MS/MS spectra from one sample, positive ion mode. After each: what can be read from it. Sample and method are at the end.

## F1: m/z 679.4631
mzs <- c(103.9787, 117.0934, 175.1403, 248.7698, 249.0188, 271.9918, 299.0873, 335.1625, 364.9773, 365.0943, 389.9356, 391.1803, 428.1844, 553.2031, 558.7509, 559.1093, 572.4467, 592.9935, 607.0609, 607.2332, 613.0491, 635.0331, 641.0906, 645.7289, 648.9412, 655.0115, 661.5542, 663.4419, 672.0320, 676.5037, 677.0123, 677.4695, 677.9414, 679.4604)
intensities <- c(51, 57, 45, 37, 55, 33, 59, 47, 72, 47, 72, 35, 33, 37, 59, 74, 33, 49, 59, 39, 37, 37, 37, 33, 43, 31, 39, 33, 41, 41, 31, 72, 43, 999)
Ion formula probably C33H68NaO12+. This ion alone may not settle the call. Retention 5.2 min.

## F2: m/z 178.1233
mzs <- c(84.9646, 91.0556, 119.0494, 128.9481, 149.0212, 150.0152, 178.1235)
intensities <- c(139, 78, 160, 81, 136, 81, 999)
Mass differences fit C3H9N to 119.0494. Ion formula probably C11H16NO+. This scan alone may not settle the call. Retention 1.9 min.

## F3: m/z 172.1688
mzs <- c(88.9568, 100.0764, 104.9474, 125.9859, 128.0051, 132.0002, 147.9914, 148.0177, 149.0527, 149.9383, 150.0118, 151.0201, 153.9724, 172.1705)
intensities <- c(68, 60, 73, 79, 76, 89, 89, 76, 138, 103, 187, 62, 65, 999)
Ion formula probably C10H22NO+. This scan alone may not settle the call. Retention 4.3 min.

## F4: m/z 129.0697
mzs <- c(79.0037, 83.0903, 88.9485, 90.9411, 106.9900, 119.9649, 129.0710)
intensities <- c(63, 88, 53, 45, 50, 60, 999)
Ion formula probably C10H9+. Retention 3.5 min.

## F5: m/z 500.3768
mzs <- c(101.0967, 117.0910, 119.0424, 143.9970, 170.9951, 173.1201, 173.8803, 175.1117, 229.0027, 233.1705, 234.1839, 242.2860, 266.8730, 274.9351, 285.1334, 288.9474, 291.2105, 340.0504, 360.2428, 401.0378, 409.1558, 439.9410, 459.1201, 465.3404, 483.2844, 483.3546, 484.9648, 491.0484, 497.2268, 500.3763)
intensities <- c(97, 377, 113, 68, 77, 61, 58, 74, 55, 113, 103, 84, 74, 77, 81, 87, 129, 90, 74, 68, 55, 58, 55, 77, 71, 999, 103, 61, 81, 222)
[M+NH4]+ of C24H50O9; probably PPG (8), CC(O)COC(C)COC(C)COC(C)COC(C)COC(C)COC(C)COC(C)CO or a near isomer. This scan alone may not settle the call. Estimated probability 0.83. Retention 4.4 min.
Ranked candidates for C24H50O9 [M+NH4]+: PPG (8), CC(O)COC(C)COC(C)COC(C)COC(C)COC(C)COC(C)COC(C)CO 0.37; CC(O)COC(C)COC(C)COC(C)COCC(C)OCC(C)OCC(C)OCC(C)O 0.06; OCCCOCCCOCCCOCCCOCCCOCCCOCCCOCCCO 0.03; not listed 0.54

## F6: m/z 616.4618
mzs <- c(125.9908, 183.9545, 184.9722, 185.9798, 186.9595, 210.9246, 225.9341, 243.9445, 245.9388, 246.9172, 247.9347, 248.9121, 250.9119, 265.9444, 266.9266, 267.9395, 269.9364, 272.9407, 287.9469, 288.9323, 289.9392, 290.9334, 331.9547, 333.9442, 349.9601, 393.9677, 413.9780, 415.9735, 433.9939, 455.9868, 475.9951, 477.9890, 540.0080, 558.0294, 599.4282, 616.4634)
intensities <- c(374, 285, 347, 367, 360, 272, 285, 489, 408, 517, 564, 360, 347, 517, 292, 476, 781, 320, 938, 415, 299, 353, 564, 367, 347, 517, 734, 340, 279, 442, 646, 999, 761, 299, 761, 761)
Ion formula probably C30H66NO11+. This scan alone may not settle the call. Much of the strong signal is not assigned to this ion. Retention 5.0 min.

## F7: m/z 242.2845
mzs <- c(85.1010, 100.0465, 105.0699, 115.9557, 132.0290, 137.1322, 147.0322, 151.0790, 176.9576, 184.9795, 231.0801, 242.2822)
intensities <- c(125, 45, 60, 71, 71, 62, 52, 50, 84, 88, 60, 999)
Ion formula C16H36N+; adduct and structure open. Retention 5.4 min.

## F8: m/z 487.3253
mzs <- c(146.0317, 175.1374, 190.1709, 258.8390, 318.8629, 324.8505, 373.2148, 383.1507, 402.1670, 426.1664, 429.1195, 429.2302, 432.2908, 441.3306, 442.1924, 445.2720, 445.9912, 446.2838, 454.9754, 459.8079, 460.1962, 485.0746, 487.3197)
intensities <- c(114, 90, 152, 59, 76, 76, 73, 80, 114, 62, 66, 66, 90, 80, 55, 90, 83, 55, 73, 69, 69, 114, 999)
Ion formula probably C24H48NaO8+. This ion alone may not settle the call. Retention 5.3 min.

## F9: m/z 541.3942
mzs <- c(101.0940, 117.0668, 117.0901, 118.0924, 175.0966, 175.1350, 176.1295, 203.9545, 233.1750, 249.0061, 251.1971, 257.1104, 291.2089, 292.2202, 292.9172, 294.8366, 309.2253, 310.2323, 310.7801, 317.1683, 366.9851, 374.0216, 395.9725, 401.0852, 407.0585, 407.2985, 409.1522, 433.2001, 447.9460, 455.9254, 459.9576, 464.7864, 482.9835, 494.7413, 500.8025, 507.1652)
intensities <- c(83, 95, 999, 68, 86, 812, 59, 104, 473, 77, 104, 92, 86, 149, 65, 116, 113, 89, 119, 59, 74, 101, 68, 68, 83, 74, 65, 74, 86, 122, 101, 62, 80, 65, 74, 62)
Assigned ions: 309.2253 C15H33O6+, 233.1750 C12H25O4+, 175.0966 C8H15O4+, 117.0901 C6H13O2+. [M+H]+ of C27H56O10, probably PPG (9), CC(O)COC(C)COC(C)COC(C)COC(C)COC(C)COC(C)COC(C)COC(C)CO. Retention 4.7 min.

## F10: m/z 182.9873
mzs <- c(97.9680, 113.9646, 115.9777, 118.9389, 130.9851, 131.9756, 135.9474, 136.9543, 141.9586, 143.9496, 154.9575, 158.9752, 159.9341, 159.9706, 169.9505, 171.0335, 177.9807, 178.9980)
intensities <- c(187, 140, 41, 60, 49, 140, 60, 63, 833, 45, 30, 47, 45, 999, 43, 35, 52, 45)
Likely inorganic or metal-containing ion. Estimated probability 0.80. Retention 0.6 min.

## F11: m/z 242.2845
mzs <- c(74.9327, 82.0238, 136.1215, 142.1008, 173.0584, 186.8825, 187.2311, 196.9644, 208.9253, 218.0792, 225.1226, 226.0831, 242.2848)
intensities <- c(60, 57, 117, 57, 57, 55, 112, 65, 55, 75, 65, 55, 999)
Ion formula probably C16H36N+. Retention 4.8 min.

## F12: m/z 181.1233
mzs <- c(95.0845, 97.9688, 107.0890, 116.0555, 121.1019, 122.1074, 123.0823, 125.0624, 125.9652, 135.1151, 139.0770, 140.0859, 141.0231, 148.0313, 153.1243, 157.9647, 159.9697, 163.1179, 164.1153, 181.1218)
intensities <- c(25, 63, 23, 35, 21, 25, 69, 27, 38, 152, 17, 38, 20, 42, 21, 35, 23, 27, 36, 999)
Mass differences fit C3H6 to 139.0770, C2H4O2 to 121.1019. Ion formula C11H17O2+; adduct and structure open. This scan alone may not settle the call. Retention 4.1 min.

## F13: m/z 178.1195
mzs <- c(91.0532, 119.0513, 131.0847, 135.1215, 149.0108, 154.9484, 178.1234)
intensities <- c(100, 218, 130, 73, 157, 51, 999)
No formula scored well. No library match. Retention 2.6 min.

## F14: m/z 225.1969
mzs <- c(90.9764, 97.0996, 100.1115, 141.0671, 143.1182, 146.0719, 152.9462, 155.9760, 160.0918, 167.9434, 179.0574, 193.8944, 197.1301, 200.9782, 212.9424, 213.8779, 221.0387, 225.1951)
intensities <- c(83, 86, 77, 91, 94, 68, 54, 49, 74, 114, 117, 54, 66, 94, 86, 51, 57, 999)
Ion formula probably C13H25N2O+. This scan alone may not settle the call. Retention 4.5 min.

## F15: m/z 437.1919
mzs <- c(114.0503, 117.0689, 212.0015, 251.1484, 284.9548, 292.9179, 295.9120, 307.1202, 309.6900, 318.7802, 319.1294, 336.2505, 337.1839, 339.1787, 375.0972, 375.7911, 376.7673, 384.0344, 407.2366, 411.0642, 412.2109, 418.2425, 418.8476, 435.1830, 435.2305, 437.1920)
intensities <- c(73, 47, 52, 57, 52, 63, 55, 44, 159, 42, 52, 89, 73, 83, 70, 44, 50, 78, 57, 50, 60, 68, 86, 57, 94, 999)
Ion formula probably C24H30NaO6+. This scan alone may not settle the call. Retention 5.2 min.

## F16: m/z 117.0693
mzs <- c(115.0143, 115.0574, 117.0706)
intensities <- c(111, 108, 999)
Ion formula C9H9+; adduct and structure open. This scan alone may not settle the call. Retention 3.6 min.

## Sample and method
Mass spectrometer: maXis
Study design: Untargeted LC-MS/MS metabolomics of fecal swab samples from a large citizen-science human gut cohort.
Sample: run type: blank
Dataset: AmericanGut3K dataset
Accession: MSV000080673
